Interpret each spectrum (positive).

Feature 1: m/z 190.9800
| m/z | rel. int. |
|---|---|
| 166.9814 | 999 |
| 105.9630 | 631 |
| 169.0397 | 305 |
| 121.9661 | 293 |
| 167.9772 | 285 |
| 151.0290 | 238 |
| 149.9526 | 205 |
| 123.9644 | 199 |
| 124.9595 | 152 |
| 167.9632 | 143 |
Likely inorganic or metal-containing ion. (p = 0.80). Retention 8.1 min.

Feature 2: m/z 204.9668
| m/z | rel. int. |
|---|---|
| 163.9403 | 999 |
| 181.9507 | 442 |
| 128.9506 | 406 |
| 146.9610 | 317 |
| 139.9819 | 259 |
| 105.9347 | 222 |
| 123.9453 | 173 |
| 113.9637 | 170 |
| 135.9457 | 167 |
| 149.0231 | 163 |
Likely inorganic or metal-containing ion. (p = 0.80). Retention 8.1 min.

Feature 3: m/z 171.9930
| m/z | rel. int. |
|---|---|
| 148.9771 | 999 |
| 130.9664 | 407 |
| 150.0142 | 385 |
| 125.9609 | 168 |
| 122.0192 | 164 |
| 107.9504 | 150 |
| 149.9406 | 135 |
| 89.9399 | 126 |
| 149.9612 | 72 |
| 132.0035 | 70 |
Likely inorganic or metal-containing ion. (p = 0.80). Retention 8.1 min.

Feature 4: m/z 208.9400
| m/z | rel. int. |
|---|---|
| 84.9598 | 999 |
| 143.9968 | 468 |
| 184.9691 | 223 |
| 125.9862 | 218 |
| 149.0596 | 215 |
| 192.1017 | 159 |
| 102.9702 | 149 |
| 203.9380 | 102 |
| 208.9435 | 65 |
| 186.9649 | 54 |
Likely inorganic or metal-containing ion. This scan alone may not settle the call. (p = 0.75). Retention 8.1 min.

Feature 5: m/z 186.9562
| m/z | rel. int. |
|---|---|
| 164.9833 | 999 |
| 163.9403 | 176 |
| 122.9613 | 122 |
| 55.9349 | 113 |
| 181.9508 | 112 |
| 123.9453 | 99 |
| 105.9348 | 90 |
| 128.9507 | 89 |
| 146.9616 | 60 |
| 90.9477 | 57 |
Likely inorganic or metal-containing ion. (p = 0.80). Retention 8.3 min.

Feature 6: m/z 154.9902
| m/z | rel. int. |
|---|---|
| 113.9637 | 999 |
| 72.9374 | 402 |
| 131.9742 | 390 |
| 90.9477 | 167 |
Likely inorganic or metal-containing ion. (p = 0.80). Retention 8.3 min.

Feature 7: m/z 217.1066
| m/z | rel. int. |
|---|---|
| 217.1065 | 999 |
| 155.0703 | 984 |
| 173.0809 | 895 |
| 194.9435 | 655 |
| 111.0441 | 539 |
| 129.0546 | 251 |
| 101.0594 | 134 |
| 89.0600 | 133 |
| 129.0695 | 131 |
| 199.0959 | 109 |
Tentatively Lactone G (AA-DEG), O=C1CCCCC(=O)OCCOCCO1 or a related isomer (C10H16O5, [M+H]+). (p = 0.59). Retention 8.3 min.
Fragment ions: 89.0600 C4H9O2+ | 101.0594 C5H9O2+ | 111.0441 C6H7O2+ | 129.0546 C6H9O3+ loss of C4H8O2 | 155.0703 C8H11O3+ loss of C2H6O2 | 173.0809 C8H13O4+ loss of C2H4O | 199.0959 C10H15O4+ loss of H2O | 217.1065 C10H17O5+ precursor
Candidates for C10H16O5 [M+H]+, with the chance of each: Lactone G (AA-DEG), O=C1CCCCC(=O)OCCOCCO1 0.44 | something else 0.56

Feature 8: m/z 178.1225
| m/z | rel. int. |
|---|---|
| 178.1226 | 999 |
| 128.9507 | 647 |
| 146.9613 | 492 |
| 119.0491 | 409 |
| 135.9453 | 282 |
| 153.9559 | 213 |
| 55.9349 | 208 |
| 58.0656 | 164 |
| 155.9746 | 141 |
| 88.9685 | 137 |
The ion is C11H16NO+. This scan alone may not settle the call. Much of the strong signal is not assigned to this ion. Retention 8.3 min.

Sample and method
Species: Rattus norvegicus
MS platform: Q Exactive
Preparation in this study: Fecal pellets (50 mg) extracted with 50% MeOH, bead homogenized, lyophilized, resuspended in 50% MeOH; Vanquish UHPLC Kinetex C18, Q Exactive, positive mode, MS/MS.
Material: feces
Dataset: ONR RatStudy
